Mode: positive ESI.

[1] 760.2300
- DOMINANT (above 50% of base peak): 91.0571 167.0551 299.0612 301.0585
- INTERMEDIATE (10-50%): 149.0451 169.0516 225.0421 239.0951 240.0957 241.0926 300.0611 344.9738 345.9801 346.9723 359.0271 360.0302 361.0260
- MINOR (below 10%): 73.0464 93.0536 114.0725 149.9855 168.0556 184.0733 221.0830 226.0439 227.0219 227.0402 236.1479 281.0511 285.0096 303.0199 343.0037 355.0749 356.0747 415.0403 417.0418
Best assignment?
Reads as siloxane background ion. Retention time: 24.0 min.

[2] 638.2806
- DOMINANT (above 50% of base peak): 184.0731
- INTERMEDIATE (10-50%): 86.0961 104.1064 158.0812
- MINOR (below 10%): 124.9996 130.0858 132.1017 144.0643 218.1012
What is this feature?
By mass alone: 158.0812 C7H12NO3+, 104.1064 C5H14NO+, 86.0961 C5H12N+. Formula: undetermined. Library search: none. Retention time: 18.1 min.

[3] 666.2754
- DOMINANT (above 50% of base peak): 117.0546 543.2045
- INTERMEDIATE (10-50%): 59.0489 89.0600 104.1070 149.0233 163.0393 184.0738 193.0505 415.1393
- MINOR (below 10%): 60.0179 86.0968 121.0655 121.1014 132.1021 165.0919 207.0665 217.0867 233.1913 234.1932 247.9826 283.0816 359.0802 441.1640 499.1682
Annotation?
By mass alone: 117.0546 C5H9O3+, 104.1070 C5H14NO+, 59.0489 C3H7O+. Often a marker: 104.1070 (choline); isomers are possible. Formula: undetermined. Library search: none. Retention time: 18.7 min.

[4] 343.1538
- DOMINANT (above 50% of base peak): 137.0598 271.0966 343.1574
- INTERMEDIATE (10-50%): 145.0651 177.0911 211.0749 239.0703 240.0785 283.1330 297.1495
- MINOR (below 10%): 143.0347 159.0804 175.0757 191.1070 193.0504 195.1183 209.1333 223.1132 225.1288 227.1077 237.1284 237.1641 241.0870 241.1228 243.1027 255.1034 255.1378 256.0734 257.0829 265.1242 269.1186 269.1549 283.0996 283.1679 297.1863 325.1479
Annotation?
Precursor loses CH2O2 to 297.1495, C2H4O2 to 283.1330. By mass alone: 137.0598 C8H9O2+. Formula: undetermined. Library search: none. Retention time: 11.5 min.

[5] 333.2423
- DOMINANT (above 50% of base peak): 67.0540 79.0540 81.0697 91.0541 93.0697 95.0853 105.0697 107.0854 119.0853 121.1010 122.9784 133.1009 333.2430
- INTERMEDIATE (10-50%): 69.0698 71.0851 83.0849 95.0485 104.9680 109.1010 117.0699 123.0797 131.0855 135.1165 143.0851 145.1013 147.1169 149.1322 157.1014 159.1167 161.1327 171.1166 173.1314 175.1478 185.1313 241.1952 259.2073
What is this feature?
The ion is C21H33O3+. Retention time: 21.7 min.

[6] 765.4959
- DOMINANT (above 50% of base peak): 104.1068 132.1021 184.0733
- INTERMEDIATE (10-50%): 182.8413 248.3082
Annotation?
By mass alone: 132.1021 C6H14NO2+, 104.1068 C5H14NO+. Often a marker: 104.1068 (choline); isomers are possible. Formula: undetermined. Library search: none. Retention time: 19.0 min.

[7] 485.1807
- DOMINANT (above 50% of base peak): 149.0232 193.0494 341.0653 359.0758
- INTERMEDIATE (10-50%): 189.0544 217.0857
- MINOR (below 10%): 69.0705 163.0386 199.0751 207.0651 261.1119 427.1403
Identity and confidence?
C26H29O9+; most likely C26H28O9 as [M+H]+. No structure assigned. Retention time: 15.7 min.

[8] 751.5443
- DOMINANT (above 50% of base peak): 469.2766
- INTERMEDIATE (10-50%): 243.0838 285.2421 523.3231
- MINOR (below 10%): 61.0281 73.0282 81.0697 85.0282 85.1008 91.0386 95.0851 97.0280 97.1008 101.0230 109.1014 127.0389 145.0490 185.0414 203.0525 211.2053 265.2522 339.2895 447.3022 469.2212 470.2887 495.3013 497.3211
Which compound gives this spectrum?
By mass alone: 97.0280 C5H5O2+, 91.0386 C3H7O3+, 85.0282 C4H5O2+. Formula: undetermined. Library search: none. Retention time: 23.9 min.

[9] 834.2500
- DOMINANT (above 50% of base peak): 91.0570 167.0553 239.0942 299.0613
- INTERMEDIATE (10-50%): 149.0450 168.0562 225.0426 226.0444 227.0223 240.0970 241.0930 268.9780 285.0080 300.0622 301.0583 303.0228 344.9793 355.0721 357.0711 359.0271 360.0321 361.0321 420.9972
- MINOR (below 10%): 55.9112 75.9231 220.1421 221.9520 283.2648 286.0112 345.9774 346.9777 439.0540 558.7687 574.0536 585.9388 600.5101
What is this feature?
Reads as siloxane background ion. Retention time: 24.4 min.

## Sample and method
Source given for the study: environmental samples
Acquired on: Q Exactive
Preparation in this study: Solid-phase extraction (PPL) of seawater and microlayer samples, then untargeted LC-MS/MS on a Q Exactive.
Setting: seaspray mesocosm
Extract: solid-phase extraction (PPL)
Material: total organic matter
Dataset: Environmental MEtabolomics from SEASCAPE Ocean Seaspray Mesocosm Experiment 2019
